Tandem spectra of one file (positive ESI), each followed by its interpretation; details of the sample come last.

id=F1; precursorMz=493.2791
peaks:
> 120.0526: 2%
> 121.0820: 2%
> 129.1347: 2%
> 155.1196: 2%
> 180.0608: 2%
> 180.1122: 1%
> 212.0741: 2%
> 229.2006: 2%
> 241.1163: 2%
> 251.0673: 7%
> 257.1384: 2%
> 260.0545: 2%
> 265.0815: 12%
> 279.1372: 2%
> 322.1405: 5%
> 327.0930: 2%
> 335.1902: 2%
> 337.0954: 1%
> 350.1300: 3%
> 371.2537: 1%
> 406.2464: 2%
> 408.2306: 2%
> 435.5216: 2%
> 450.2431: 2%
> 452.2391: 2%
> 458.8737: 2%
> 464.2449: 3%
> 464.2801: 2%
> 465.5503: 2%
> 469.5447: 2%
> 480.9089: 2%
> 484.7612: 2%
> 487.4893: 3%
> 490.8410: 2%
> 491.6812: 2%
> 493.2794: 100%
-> Ion C28H37N4O4+, likely [M+H]+ of C28H36N4O4; structure open. This scan alone may not settle the call. RT = 156 s.
Structure candidates for C28H36N4O4 [M+H]+, most likely first: O=C1C2c3cc(ccc3OC2c2ccc(O)cc2)C2CC(O)=NCCCN1CCCCNCCCN2, p=0.25; O=C1CC2NCCCNCCCCN(CCCN1)C(=O)C=Cc1ccc(O)c(c1)Oc1ccc2cc1, p=0.09; O=C1CC2NCCCNCCCCN(CCCN1)C(=O)C1c3c(cccc32)OC1c1ccc(O)cc1, p=0.08; O=C1CC2NCCCCNCCCN(CCCN1)C(=O)C1c3cc2ccc3OC1c1ccc(O)cc1, p=0.04; something else, p=0.54
Fragment ions: 180.1122: C9H14N3O+; 229.2006: C11H25N4O+; 241.1163: C11H17N2O4+; 257.1384: C14H17N4O+; 279.1372: C19H19O2+; 322.1405: C20H20NO3+; 337.0954: C17H13N4O4+; 406.2464: C25H32N3O2+ (loss of C3H5NO2); 450.2431: C26H32N3O4+ (loss of C2H5N); 493.2794: C28H37N4O4+ (precursor)

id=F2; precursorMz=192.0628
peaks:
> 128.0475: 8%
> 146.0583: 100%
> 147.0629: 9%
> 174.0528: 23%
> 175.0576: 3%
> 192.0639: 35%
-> Ion C10H10NO3+, likely [M+H]+ of C10H9NO3; structure open. RT = 146 s.
Fragment ions: 146.0583: C9H8NO+ (loss of CH2O2); 192.0639: C10H10NO3+ (precursor)

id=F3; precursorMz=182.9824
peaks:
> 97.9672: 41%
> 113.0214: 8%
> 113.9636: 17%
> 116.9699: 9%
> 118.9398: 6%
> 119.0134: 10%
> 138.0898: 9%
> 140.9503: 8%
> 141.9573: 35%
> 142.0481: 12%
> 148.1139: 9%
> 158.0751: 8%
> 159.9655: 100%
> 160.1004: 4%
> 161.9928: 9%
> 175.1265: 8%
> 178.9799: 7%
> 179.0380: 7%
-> Likely inorganic or metal-containing ion. RT = 156 s

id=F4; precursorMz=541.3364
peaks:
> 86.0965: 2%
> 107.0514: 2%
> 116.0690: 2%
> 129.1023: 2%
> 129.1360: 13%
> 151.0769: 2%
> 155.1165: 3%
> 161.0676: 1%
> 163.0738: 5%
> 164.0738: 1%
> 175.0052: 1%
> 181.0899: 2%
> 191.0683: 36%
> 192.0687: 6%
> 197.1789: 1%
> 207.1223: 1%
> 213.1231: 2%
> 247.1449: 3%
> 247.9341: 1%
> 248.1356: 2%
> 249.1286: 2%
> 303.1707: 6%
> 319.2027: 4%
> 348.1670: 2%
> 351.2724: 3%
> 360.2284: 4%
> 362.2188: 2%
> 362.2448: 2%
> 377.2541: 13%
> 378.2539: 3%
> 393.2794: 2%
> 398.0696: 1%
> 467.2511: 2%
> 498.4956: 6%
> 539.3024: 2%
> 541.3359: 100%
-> Ion C30H45N4O5+, likely [M+H]+ of C30H44N4O5; structure open. This scan alone may not settle the call. RT = 144 s.
Fragment ions: 86.0965: C5H12N+; 129.1023: C6H13N2O+; 151.0769: C9H11O2+; 155.1165: C8H15N2O+; 161.0676: C4H9N4O3+; 213.1231: C10H17N2O3+; 247.1449: C14H19N2O2+; 249.1286: C18H17O+; 303.1707: C17H23N2O3+; 377.2541: C20H33N4O3+; 378.2539: C24H32N3O+; 393.2794: C27H37O2+; 467.2511: C27H35N2O5+ (loss of C3H10N2); 541.3359: C30H45N4O5+ (precursor)

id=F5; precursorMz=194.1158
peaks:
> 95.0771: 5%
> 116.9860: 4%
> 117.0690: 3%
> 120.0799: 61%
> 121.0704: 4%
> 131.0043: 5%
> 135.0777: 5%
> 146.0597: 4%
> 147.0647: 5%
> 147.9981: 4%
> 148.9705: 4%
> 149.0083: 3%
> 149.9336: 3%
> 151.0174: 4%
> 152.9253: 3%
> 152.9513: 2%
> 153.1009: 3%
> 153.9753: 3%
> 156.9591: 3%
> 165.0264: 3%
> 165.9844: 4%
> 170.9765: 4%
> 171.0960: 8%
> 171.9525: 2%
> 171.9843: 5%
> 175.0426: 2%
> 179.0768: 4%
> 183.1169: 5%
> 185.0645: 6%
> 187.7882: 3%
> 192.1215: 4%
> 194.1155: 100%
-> Ion C11H16NO2+, likely [M+H]+ of C11H15NO2; structure open. This scan alone may not settle the call. RT = 150 s.
Fragment ions: 117.0690: C9H9+ (loss of C2H7NO2); 120.0799: C8H10N+ (loss of C3H6O2); 146.0597: C9H8NO+ (loss of C2H8O); 194.1155: C11H16NO2+ (precursor)

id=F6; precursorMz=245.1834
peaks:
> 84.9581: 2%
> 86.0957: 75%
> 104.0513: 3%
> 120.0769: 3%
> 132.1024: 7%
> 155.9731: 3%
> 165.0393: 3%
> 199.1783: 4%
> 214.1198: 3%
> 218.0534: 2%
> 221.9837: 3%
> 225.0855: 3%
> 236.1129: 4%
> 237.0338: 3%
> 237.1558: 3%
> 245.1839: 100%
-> Ion C12H25N2O3+, likely [M+H]+ of C12H24N2O3; structure open. This scan alone may not settle the call. RT = 143 s.
Fragment ions: 86.0957: C5H12N+; 132.1024: C6H14NO2+; 199.1783: C11H23N2O+ (loss of CH2O2); 245.1839: C12H25N2O3+ (precursor)

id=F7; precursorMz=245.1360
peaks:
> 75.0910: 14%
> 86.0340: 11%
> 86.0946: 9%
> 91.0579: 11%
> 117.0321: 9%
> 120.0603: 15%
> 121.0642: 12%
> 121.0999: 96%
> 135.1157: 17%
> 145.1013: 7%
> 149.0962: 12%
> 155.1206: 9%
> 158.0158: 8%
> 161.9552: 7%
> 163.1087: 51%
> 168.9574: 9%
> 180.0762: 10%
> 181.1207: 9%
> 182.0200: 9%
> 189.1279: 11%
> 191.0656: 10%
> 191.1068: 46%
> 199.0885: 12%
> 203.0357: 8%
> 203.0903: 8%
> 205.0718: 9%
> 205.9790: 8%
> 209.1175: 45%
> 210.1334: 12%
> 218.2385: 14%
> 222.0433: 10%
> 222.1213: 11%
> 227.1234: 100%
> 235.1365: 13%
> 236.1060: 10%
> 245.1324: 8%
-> Tentative composition C12H21O5+. This scan alone may not settle the call. RT = 157 s

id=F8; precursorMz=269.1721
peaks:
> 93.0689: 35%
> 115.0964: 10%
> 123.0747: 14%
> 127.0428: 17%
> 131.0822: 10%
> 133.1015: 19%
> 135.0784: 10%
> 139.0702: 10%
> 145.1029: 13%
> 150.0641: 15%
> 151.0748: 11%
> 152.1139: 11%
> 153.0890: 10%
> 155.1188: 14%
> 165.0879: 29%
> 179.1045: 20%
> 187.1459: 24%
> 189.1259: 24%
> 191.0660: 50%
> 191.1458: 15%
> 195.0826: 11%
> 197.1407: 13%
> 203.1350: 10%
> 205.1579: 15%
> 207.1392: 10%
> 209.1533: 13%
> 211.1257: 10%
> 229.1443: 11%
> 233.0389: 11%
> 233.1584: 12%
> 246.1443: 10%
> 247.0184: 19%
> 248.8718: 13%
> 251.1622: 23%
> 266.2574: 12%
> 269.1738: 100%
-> Tentative composition C15H25O4+. This scan alone may not settle the call. Some main peaks are unassigned, so the spectrum may be mixed. RT = 146 s

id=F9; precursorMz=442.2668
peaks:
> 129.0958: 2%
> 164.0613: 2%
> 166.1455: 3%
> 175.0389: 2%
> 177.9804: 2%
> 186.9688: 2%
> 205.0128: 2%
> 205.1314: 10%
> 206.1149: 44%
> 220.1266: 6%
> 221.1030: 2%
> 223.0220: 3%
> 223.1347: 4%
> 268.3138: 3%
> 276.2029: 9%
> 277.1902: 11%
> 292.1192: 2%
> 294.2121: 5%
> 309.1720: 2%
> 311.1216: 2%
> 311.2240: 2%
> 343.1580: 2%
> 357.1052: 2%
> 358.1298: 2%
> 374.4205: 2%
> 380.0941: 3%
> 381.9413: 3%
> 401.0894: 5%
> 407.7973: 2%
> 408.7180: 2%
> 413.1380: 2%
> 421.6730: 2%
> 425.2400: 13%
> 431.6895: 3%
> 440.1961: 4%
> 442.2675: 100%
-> Mass differences fit NH3 to 425.2400. Formula candidates: C25H36N3O4+, score 0.20. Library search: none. RT = 160 s

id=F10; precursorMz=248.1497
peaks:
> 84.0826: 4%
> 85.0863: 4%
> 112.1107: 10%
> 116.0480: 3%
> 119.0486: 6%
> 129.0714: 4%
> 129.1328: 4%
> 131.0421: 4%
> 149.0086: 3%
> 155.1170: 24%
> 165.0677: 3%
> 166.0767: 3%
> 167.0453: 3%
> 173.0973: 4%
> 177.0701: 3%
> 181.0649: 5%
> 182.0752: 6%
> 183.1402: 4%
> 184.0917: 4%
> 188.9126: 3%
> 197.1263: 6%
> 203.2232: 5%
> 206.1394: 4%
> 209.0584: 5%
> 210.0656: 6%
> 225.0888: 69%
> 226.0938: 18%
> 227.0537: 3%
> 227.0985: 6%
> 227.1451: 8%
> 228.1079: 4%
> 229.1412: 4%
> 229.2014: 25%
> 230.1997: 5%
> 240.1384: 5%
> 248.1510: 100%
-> Composition C11H22NO5+; not identified further. This scan alone may not settle the call. Some main peaks are unassigned, so the spectrum may be mixed. RT = 149 s

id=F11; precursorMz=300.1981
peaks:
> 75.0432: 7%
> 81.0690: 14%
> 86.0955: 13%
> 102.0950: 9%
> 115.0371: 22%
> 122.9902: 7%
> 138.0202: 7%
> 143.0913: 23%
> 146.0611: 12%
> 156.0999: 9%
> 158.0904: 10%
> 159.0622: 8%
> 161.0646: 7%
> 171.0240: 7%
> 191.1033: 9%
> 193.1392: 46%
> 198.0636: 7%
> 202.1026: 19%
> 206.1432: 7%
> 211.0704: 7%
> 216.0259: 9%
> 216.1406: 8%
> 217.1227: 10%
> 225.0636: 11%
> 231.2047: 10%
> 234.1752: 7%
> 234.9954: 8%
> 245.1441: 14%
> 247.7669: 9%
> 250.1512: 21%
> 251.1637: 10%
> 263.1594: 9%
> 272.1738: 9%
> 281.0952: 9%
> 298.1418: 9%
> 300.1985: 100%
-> Fragments with one fitting formula: 86.0955 C5H12N+, 75.0432 C3H7O2+. Commonly read as 86.0955 (leucine or isoleucine immonium), though other structures fit. No formula scored well. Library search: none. RT = 145 s

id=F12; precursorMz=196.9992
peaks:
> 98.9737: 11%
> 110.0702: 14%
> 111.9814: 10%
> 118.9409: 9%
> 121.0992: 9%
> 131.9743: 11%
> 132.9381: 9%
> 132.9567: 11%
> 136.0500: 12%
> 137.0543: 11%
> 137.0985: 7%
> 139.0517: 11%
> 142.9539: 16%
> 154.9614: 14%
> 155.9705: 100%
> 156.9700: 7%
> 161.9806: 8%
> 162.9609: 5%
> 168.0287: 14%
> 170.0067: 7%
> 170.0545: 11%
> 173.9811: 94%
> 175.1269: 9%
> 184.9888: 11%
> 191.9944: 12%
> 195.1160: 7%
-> Likely inorganic or metal-containing ion. This scan alone may not settle the call. RT = 153 s

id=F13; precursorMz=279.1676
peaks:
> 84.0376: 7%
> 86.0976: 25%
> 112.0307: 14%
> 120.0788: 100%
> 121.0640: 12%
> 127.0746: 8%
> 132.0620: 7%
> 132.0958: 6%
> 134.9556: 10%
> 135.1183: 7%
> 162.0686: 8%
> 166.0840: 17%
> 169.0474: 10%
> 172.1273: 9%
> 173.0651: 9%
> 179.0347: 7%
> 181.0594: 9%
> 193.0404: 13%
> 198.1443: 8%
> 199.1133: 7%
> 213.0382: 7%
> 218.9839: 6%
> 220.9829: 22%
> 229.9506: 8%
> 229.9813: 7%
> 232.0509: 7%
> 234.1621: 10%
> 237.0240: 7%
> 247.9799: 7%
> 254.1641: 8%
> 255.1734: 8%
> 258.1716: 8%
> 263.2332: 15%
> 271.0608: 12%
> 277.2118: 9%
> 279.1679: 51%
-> [M+H]+ of C15H22N2O3; a weak lead is H-Leu-Phe-OH, CC(C)CC(N)C(=O)NC(Cc1ccccc1)C(=O)O or something close to it. This scan alone may not settle the call. RT = 159 s.
Structure candidates for C15H22N2O3 [M+H]+, most likely first: H-Leu-Phe-OH, CC(C)CC(N)C(=O)NC(Cc1ccccc1)C(=O)O, p=0.17; H-Ile-Phe, CCC(C)C(N)C(=O)NC(Cc1ccccc1)C(=O)O, p=0.05; something else, p=0.78
Fragment ions: 86.0976: C5H12N+; 121.0640: C8H9O+; 127.0746: C7H11O2+; 135.1183: C10H15+; 181.0594: C8H9N2O3+ (loss of C7H14); 199.1133: C14H15O+ (loss of CH8N2O2); 279.1679: C15H23N2O3+ (precursor)

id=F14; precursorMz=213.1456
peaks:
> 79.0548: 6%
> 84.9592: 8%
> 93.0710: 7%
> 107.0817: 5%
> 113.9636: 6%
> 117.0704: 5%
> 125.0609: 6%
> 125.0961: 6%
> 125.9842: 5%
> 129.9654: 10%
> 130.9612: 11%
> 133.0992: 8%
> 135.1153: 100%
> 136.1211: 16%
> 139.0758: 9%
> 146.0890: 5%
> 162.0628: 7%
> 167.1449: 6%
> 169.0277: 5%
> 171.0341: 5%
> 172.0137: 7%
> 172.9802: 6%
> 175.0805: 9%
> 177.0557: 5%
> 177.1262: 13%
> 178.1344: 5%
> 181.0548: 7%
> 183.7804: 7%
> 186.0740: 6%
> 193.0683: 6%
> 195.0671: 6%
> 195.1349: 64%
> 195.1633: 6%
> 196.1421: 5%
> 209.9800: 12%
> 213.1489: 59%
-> Mass differences fit H2O to 195.1349. Formula candidates: C10H22NaO3+, score 0.08. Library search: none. RT = 157 s

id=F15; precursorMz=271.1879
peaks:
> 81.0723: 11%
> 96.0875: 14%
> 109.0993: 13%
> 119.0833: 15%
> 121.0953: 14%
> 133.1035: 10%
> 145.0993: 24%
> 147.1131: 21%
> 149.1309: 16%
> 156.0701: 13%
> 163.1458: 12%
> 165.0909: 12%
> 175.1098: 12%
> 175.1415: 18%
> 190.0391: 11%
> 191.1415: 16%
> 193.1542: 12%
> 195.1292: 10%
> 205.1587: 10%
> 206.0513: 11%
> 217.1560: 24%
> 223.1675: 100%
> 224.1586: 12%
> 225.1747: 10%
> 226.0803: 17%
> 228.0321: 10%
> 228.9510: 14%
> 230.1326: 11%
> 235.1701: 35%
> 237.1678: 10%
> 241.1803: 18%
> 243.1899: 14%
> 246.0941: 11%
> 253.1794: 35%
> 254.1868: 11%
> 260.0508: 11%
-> Tentative composition C15H27O4+. This scan alone may not settle the call. RT = 154 s

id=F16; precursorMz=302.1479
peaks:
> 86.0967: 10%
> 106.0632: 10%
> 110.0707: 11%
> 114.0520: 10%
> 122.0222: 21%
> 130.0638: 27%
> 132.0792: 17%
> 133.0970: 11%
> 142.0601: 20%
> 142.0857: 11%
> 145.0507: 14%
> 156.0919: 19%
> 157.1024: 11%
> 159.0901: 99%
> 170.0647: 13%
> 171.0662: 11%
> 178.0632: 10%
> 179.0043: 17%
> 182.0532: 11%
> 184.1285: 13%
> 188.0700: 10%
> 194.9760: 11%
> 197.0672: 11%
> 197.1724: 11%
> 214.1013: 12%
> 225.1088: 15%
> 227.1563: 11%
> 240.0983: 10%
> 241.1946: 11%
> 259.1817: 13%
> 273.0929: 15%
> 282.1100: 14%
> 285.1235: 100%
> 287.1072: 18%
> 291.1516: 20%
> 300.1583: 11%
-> Tentative composition C16H20N3O3+. RT = 149 s.
Structure candidates for C16H19N3O3 [M+H]+, most likely first: trp-pro, NC(Cc1c[nH]c2ccccc12)C(=O)N1CCCC1C(=O)O, p=0.34; something else, p=0.66
Fragment ions: 86.0967: C5H12N+; 110.0707: C5H8N3+; 122.0222: C6H4NO2+; 130.0638: C9H8N+; 132.0792: C9H10N+; 133.0970: C5H13N2O2+; 142.0601: C5H8N3O2+; 142.0857: C7H12NO2+; 157.1024: C12H13+; 159.0901: C10H11N2+; 188.0700: C11H10NO2+; 227.1563: C15H19N2+ (loss of CHNO3); 285.1235: C16H17N2O3+ (loss of NH3)

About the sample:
Sample origin: Mus musculus
Acquired on: maXis
Run details: time: 11 months; antibiotics: none; strain: C57Bl/6; method: reverse phase C18, ESI positive, maXis Impact HD; genotype: wild type; treatment: normal chow diet; health: NASH,lean, adenomas; extract: ethanol-water (9:1); material: feces
Study: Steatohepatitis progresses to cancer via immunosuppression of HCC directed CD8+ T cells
